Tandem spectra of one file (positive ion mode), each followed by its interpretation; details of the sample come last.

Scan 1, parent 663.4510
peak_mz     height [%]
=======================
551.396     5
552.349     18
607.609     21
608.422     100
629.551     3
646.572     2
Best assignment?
Composition C42H64O4P+; not identified further. This scan alone may not settle the call. RT = 21.3 min

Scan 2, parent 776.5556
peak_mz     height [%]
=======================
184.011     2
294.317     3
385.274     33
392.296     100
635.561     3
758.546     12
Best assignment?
Composition C45H79NO7P+; not identified further. RT = 21.4 min

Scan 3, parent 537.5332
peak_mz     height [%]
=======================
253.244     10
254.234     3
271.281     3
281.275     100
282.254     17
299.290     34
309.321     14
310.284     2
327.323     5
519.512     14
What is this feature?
Composition C34H69N2O2+; not identified further. This scan alone may not settle the call. Some main peaks are unassigned, so the spectrum may be mixed. RT = 21.4 min

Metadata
Acquired on: LTQ Velos ETD
Run type: pooled QC
Method: LC-MS/MS lipidomics, positive mode
Project: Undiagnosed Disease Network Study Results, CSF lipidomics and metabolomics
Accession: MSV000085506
